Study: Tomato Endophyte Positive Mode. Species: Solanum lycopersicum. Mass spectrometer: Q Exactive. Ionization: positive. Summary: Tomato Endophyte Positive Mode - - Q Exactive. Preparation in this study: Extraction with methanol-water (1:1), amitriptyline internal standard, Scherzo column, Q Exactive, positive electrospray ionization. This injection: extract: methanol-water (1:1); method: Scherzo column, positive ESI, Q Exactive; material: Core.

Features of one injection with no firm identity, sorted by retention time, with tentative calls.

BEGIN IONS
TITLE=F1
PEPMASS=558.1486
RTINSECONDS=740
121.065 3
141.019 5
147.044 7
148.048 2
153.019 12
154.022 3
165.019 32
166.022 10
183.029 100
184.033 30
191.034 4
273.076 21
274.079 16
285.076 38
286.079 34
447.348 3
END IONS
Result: Ion formula probably C31H25O10+. What was isolated is the M+1 isotope of that ion. Confidence 0.89.

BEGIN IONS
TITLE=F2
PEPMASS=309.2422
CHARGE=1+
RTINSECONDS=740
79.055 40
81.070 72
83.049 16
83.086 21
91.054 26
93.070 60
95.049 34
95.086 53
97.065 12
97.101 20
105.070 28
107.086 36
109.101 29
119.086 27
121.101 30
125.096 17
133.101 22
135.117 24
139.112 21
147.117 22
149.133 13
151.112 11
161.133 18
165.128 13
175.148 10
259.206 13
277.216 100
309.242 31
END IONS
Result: Probably FA 18:3;O methyl ester, C19H32O3, as [M+H]+. Confidence 0.74.
Assigned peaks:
m/z 79.055 C6H7+
m/z 81.070 C6H9+
m/z 83.049 C5H7O+
m/z 83.086 C6H11+
m/z 91.054 C7H7+
m/z 93.070 C7H9+
m/z 95.049 C6H7O+
m/z 95.086 C7H11+
m/z 97.065 C6H9O+
m/z 97.101 C7H13+
m/z 105.070 C8H9+
m/z 107.086 C8H11+
m/z 109.101 C8H13+
m/z 119.086 C9H11+ (loss of C10H22O3)
m/z 121.101 C9H13+ (loss of C10H20O3)
m/z 125.096 C8H13O+ (loss of C11H20O2)
m/z 133.101 C10H13+ (loss of C9H20O3)
m/z 135.117 C10H15+ (loss of C9H18O3)
m/z 139.112 C9H15O+ (loss of C10H18O2)
m/z 147.117 C11H15+ (loss of C8H18O3)
m/z 149.133 C11H17+ (loss of C8H16O3)
m/z 151.112 C10H15O+ (loss of C9H18O2)
m/z 161.133 C12H17+ (loss of C7H16O3)
m/z 165.128 C11H17O+ (loss of C8H16O2)
m/z 175.148 C13H19+ (loss of C6H14O3)
m/z 259.206 C18H27O+ (loss of CH6O2)
m/z 277.216 C18H29O2+ (loss of CH4O)
m/z 309.242 precursor

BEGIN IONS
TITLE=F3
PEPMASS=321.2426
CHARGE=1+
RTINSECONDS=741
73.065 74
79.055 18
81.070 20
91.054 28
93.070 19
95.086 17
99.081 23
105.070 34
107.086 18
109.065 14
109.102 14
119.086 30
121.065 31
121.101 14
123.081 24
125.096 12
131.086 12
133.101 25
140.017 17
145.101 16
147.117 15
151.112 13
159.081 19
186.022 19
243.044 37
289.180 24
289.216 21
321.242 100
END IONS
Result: Likely formula C20H32O3 ([M+H]+, ion C20H33O3+). Confidence 0.76.
Assigned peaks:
m/z 73.065 C4H9O+
m/z 79.055 C6H7+
m/z 81.070 C6H9+
m/z 91.054 C7H7+
m/z 93.070 C7H9+
m/z 95.086 C7H11+
m/z 99.081 C6H11O+
m/z 105.070 C8H9+
m/z 107.086 C8H11+
m/z 109.065 C7H9O+
m/z 109.102 C8H13+
m/z 119.086 C9H11+
m/z 121.065 C8H9O+
m/z 121.101 C9H13+
m/z 123.081 C8H11O+ (loss of C12H22O2)
m/z 125.096 C8H13O+ (loss of C12H20O2)
m/z 131.086 C10H11+ (loss of C10H22O3)
m/z 133.101 C10H13+ (loss of C10H20O3)
m/z 145.101 C11H13+ (loss of C9H20O3)
m/z 147.117 C11H15+ (loss of C9H18O3)
m/z 151.112 C10H15O+ (loss of C10H18O2)
m/z 159.081 C11H11O+ (loss of C9H22O2)
m/z 289.216 C19H29O2+ (loss of CH4O)
m/z 321.242 precursor

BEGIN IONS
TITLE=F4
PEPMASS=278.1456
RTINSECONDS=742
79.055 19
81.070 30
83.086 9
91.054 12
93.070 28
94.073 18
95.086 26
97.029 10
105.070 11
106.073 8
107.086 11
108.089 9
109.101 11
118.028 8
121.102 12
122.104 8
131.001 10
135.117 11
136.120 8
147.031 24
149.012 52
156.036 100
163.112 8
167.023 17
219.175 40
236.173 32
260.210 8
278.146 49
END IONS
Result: No confident match or formula.

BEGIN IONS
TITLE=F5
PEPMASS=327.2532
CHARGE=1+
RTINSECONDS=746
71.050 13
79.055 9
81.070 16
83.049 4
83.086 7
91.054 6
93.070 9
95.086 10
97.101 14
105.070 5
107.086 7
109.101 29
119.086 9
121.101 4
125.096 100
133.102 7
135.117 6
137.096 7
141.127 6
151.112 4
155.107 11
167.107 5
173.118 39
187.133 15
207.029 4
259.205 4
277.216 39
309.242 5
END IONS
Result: Tentatively the lipid FA 18:2;O2 methyl ester (C19H34O4, [M+H]+). Confidence 0.51.
Assigned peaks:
m/z 71.050 C4H7O+
m/z 79.055 C6H7+
m/z 81.070 C6H9+
m/z 83.049 C5H7O+
m/z 83.086 C6H11+
m/z 91.054 C7H7+
m/z 93.070 C7H9+
m/z 95.086 C7H11+
m/z 97.101 C7H13+
m/z 105.070 C8H9+
m/z 107.086 C8H11+
m/z 109.101 C8H13+
m/z 119.086 C9H11+
m/z 125.096 C8H13O+
m/z 133.102 C10H13+ (loss of C9H22O4)
m/z 135.117 C10H15+ (loss of C9H20O4)
m/z 137.096 C9H13O+ (loss of C10H22O3)
m/z 141.127 C9H17O+ (loss of C10H18O3)
m/z 151.112 C10H15O+ (loss of C9H20O3)
m/z 155.107 C9H15O2+ (loss of C10H20O2)
m/z 167.107 C10H15O2+ (loss of C9H20O2)
m/z 173.118 C9H17O3+ (loss of C10H18O)
m/z 187.133 C10H19O3+ (loss of C9H16O)
m/z 259.205 C18H27O+ (loss of CH8O3)
m/z 277.216 C18H29O2+ (loss of CH6O2)
m/z 309.242 C19H33O3+ (loss of H2O)

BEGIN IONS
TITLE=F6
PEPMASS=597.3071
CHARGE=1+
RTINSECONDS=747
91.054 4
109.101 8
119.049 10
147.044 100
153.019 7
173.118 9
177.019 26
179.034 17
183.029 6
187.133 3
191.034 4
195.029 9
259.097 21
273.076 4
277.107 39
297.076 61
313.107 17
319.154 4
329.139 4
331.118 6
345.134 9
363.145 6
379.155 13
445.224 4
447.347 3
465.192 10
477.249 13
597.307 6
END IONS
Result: Likely formula C34H44O9 ([M+H]+, ion C34H45O9+). Confidence 0.73.
Assigned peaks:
m/z 91.054 C7H7+
m/z 109.101 C8H13+
m/z 119.049 C8H7O+
m/z 147.044 C9H7O2+
m/z 153.019 C7H5O4+
m/z 173.118 C9H17O3+
m/z 177.019 C9H5O4+
m/z 179.034 C9H7O4+
m/z 183.029 C8H7O5+
m/z 195.029 C9H7O5+
m/z 259.097 C15H15O4+
m/z 273.076 C15H13O5+
m/z 277.107 C15H17O5+
m/z 297.076 C17H13O5+
m/z 313.107 C18H17O5+
m/z 319.154 C18H23O5+
m/z 331.118 C18H19O6+
m/z 345.134 C19H21O6+
m/z 363.145 C19H23O7+
m/z 379.155 C23H23O5+
m/z 445.224 C25H33O7+ (loss of C9H12O2)
m/z 465.192 C27H29O7+ (loss of C7H16O2)
m/z 477.249 C26H37O8+ (loss of C8H8O)
m/z 597.307 precursor

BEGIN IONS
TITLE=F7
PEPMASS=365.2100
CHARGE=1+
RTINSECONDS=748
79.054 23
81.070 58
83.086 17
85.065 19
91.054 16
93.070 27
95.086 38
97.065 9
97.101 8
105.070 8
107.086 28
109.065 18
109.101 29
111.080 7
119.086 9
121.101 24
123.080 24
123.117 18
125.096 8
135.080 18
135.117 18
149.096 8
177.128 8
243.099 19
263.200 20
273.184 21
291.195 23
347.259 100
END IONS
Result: Ion formula probably C19H34KO4+. This ion alone may not settle the call. Confidence 0.50.
Assigned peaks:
m/z 79.054 C6H7+
m/z 81.070 C6H9+
m/z 83.086 C6H11+
m/z 85.065 C5H9O+
m/z 91.054 C7H7+
m/z 93.070 C7H9+
m/z 95.086 C7H11+
m/z 97.065 C6H9O+
m/z 97.101 C7H13+
m/z 105.070 C8H9+
m/z 107.086 C8H11+
m/z 109.065 C7H9O+
m/z 109.101 C8H13+
m/z 111.080 C7H11O+
m/z 119.086 C9H11+
m/z 121.101 C9H13+
m/z 123.080 C8H11O+
m/z 123.117 C9H15+
m/z 125.096 C8H13O+
m/z 135.080 C9H11O+
m/z 135.117 C10H15+
m/z 149.096 C10H13O+
m/z 177.128 C12H17O+ (loss of C7H17KO3)

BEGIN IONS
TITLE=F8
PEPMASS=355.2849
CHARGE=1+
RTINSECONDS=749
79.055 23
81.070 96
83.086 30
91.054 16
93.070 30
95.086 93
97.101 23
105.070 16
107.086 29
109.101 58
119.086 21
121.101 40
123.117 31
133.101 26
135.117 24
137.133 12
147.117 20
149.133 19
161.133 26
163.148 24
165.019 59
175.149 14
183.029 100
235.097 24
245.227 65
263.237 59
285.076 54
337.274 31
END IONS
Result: The ion is C21H39O4+. Confidence 1.00.
Assigned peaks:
m/z 79.055 C6H7+
m/z 81.070 C6H9+
m/z 83.086 C6H11+
m/z 91.054 C7H7+
m/z 93.070 C7H9+
m/z 95.086 C7H11+
m/z 97.101 C7H13+
m/z 105.070 C8H9+
m/z 107.086 C8H11+
m/z 109.101 C8H13+
m/z 119.086 C9H11+
m/z 121.101 C9H13+
m/z 123.117 C9H15+
m/z 133.101 C10H13+
m/z 135.117 C10H15+
m/z 137.133 C10H17+
m/z 147.117 C11H15+
m/z 149.133 C11H17+
m/z 161.133 C12H17+ (loss of C9H22O4)
m/z 163.148 C12H19+ (loss of C9H20O4)
m/z 175.149 C13H19+ (loss of C8H20O4)
m/z 245.227 C18H29+ (loss of C3H10O4)
m/z 263.237 C18H31O+ (loss of C3H8O3)
m/z 337.274 C21H37O3+ (loss of H2O)

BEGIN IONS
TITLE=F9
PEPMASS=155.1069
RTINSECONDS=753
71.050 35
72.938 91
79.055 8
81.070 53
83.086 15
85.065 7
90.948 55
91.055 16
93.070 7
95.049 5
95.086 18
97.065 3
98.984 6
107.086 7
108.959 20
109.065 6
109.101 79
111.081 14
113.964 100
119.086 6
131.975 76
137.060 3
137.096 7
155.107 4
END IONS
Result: Likely formula C9H14O2 ([M+H]+, ion C9H15O2+). Some main peaks are unassigned, so the spectrum may be mixed.

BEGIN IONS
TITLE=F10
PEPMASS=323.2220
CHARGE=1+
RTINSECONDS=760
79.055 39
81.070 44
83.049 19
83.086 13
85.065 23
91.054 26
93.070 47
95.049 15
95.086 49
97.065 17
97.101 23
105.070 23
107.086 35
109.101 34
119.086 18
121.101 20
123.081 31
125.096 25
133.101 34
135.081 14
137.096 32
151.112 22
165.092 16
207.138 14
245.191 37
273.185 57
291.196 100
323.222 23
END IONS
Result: Tentatively the lipid FA 18:4;O2 methyl ester (C19H30O4, [M+H]+). Confidence 0.50.
Assigned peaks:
m/z 79.055 C6H7+
m/z 81.070 C6H9+
m/z 83.049 C5H7O+
m/z 83.086 C6H11+
m/z 85.065 C5H9O+
m/z 91.054 C7H7+
m/z 93.070 C7H9+
m/z 95.049 C6H7O+
m/z 95.086 C7H11+
m/z 97.065 C6H9O+
m/z 97.101 C7H13+
m/z 105.070 C8H9+
m/z 107.086 C8H11+
m/z 109.101 C8H13+
m/z 119.086 C9H11+
m/z 121.101 C9H13+
m/z 123.081 C8H11O+
m/z 125.096 C8H13O+ (loss of C11H18O3)
m/z 133.101 C10H13+ (loss of C9H18O4)
m/z 135.081 C9H11O+ (loss of C10H20O3)
m/z 137.096 C9H13O+ (loss of C10H18O3)
m/z 151.112 C10H15O+ (loss of C9H16O3)
m/z 165.092 C10H13O2+ (loss of C9H18O2)
m/z 207.138 C13H19O2+ (loss of C6H12O2)
m/z 245.191 C17H25O+ (loss of C2H6O3)
m/z 273.185 C18H25O2+ (loss of CH6O2)
m/z 291.196 C18H27O3+ (loss of CH4O)
m/z 323.222 precursor

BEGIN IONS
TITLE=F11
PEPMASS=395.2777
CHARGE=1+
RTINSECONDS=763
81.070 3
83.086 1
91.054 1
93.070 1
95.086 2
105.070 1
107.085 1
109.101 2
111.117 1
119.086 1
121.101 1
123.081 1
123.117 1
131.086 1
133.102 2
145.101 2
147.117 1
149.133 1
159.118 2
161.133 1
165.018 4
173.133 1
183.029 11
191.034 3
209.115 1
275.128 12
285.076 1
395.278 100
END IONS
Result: Low-mass fragments fit 173.133 C13H17+, 161.133 C12H17+, 159.118 C12H15+, 149.133 C11H17+, 147.117 C11H15+, 145.101 C11H13+, 133.102 C10H13+, 131.086 C10H11+, 123.117 C9H15+, 123.081 C8H11O+, 121.101 C9H13+, 119.086 C9H11+, 111.117 C8H15+, 109.101 C8H13+, 107.085 C8H11+, 105.070 C8H9+, 95.086 C7H11+, 93.070 C7H9+, 91.054 C7H7+, 83.086 C6H11+, 81.070 C6H9+.

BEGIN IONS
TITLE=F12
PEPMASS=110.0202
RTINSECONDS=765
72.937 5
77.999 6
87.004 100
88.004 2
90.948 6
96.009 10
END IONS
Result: Likely magnesium adduct ion: MgC2H4N3O+. Confidence 0.92.

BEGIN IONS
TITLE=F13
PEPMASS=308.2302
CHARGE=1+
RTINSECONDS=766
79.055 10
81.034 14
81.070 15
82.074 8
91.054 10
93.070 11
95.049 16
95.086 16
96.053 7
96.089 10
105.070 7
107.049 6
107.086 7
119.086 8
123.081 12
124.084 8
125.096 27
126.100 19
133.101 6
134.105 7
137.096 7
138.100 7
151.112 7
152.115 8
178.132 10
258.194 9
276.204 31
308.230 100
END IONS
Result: The ion is C19H31O3+. What was isolated is the M+1 isotope of that ion. Confidence 0.94.

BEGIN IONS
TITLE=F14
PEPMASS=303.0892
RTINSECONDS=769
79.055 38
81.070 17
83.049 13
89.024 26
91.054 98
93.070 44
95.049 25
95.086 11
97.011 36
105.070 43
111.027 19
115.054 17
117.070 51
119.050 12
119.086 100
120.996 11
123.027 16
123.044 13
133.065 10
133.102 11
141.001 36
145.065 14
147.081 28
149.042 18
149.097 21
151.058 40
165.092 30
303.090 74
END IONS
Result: Precursor loses C6H12O6 to 123.027. Tentative formulas, best first: C13H19O6S+ (100% of fragment height). The first would be C13H18O6S as [M+H]+. Under C13H19O6S+: peaks explained: 165.092 C10H13O2+, 151.058 C9H11S+, 149.097 C10H13O+, 149.042 C9H9S+, 147.081 C10H11O+, 145.065 C10H9O+, 141.001 C6H5O2S+, 133.102 C10H13+, 133.065 C9H9O+, 123.044 C7H7O2+, 123.027 C7H7S+, 120.996 C3H5O3S+, 119.086 C9H11+, 119.050 C8H7O+, 117.070 C9H9+, 115.054 C9H7+, 111.027 C6H7S+, 105.070 C8H9+, 97.011 C5H5S+, 95.086 C7H11+, 95.049 C6H7O+, 93.070 C7H9+, 91.054 C7H7+, 89.024 C3H5O3+, 83.049 C5H7O+, 81.070 C6H9+, 79.055 C6H7+.

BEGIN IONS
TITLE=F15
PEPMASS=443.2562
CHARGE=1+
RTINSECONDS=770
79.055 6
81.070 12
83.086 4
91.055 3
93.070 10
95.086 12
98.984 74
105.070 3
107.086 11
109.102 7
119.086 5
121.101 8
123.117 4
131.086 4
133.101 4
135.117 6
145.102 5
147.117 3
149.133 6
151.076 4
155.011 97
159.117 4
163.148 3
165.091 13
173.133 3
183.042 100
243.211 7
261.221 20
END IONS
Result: Ion formula probably C23H40O6P+. This ion alone may not settle the call. Confidence 0.86.
Assigned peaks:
m/z 79.055 C6H7+
m/z 81.070 C6H9+
m/z 93.070 C7H9+
m/z 95.086 C7H11+
m/z 98.984 H4O4P+
m/z 107.086 C8H11+
m/z 109.102 C8H13+
m/z 119.086 C9H11+
m/z 121.101 C9H13+
m/z 133.101 C10H13+
m/z 135.117 C10H15+
m/z 145.102 C11H13+
m/z 149.133 C11H17+
m/z 151.076 C9H11O2+
m/z 155.011 C3H8O5P+
m/z 165.091 C10H13O2+
m/z 183.042 C5H12O5P+
m/z 243.211 C18H27+
m/z 261.221 C18H29O+ (loss of C5H11O5P)

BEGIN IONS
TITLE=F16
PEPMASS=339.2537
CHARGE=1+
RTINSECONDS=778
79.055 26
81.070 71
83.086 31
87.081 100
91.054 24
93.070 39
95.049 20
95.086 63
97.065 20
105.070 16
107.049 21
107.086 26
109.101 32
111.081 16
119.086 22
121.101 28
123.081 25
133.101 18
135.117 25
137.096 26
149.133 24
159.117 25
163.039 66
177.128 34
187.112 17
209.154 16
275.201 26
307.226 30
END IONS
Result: Likely formula C20H34O4 ([M+H]+, ion C20H35O4+). Confidence 0.82.
Assigned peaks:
m/z 79.055 C6H7+
m/z 81.070 C6H9+
m/z 83.086 C6H11+
m/z 87.081 C5H11O+
m/z 91.054 C7H7+
m/z 93.070 C7H9+
m/z 95.049 C6H7O+
m/z 95.086 C7H11+
m/z 97.065 C6H9O+
m/z 105.070 C8H9+
m/z 107.049 C7H7O+
m/z 107.086 C8H11+
m/z 109.101 C8H13+
m/z 111.081 C7H11O+
m/z 119.086 C9H11+
m/z 121.101 C9H13+
m/z 123.081 C8H11O+
m/z 133.101 C10H13+
m/z 135.117 C10H15+
m/z 137.096 C9H13O+
m/z 149.133 C11H17+ (loss of C9H18O4)
m/z 159.117 C12H15+ (loss of C8H20O4)
m/z 177.128 C12H17O+ (loss of C8H18O3)
m/z 209.154 C13H21O2+ (loss of C7H14O2)
m/z 275.201 C18H27O2+ (loss of C2H8O2)
m/z 307.226 C19H31O3+ (loss of CH4O)
Possible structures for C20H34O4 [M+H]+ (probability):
dimethyl octadec-9-ynedioate, COC(=O)CCCCCCCC#CCCCCCCCC(=O)OC (10%)
CCCC(CC(=O)C=CC=CCCCCCCCC(=O)OC)OC (in silico) (5%)
dimethyl 2-butyltetradeca-3,5-dienedioate, CCCCC(C=CC=CCCCCCCCC(=O)OC)C(=O)OC (4%)
something else (81%)

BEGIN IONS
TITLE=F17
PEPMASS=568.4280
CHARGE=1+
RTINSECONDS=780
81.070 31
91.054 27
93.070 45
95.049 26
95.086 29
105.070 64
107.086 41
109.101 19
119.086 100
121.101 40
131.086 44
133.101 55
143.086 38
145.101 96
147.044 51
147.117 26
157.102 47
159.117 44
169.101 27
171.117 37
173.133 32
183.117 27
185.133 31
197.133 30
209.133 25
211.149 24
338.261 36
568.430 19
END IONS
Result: Low-mass fragments fit 173.133 C13H17+, 171.117 C13H15+, 169.101 C13H13+, 159.117 C12H15+, 157.102 C12H13+, 147.117 C11H15+, 145.101 C11H13+, 143.086 C11H11+, 133.101 C10H13+, 131.086 C10H11+, 121.101 C9H13+, 119.086 C9H11+, 109.101 C8H13+, 107.086 C8H11+, 105.070 C8H9+, 95.086 C7H11+, 95.049 C6H7O+, 93.070 C7H9+, 91.054 C7H7+, 81.070 C6H9+. Tentative formulas, best first: C36H59NO2P+ (100% of fragment height).

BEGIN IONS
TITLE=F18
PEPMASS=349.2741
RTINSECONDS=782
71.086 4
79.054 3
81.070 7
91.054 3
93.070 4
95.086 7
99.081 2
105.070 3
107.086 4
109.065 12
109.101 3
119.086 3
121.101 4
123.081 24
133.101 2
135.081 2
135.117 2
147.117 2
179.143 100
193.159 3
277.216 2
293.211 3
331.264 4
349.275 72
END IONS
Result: [M+H]+ of C22H36O3; a weak lead is 12,15-Epoxy-13,14-dimethyleicosa-10,12,14-trienoic acid, CCCCCc1oc(C=CCCCCCCCCC(=O)O)c(C)c1C or something close to it. Confidence 0.54.
Assigned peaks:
m/z 81.070 C6H9+
m/z 93.070 C7H9+
m/z 95.086 C7H11+
m/z 109.065 C7H9O+
m/z 123.081 C8H11O+
m/z 179.143 C12H19O+ (loss of C10H18O2)
m/z 349.275 precursor
Possible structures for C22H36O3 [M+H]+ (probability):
12,15-Epoxy-13,14-dimethyleicosa-10,12,14-trienoic acid, CCCCCc1oc(C=CCCCCCCCCC(=O)O)c(C)c1C (54%)
something else (46%)

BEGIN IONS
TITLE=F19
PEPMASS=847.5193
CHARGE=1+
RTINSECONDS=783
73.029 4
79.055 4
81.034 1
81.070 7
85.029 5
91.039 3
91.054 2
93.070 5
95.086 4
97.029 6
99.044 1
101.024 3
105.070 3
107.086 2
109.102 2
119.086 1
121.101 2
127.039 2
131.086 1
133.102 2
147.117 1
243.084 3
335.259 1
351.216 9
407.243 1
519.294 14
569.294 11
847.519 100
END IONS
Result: Likely formula C45H76O13 ([M+Na]+, ion C45H76NaO13+). Confidence 0.77.
Assigned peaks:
m/z 73.029 C3H5O2+
m/z 79.055 C6H7+
m/z 81.034 C5H5O+
m/z 81.070 C6H9+
m/z 85.029 C4H5O2+
m/z 91.039 C3H7O3+
m/z 91.054 C7H7+
m/z 93.070 C7H9+
m/z 95.086 C7H11+
m/z 97.029 C5H5O2+
m/z 99.044 C5H7O2+
m/z 101.024 C4H5O3+
m/z 105.070 C8H9+
m/z 107.086 C8H11+
m/z 109.102 C8H13+
m/z 119.086 C9H11+
m/z 121.101 C9H13+
m/z 127.039 C6H7O3+
m/z 131.086 C10H11+
m/z 133.102 C10H13+
m/z 147.117 C11H15+
m/z 243.084 C9H16NaO6+
m/z 335.259 C21H35O3+
m/z 519.294 C27H44NaO8+
m/z 569.294 C27H46NaO11+
m/z 847.519 precursor
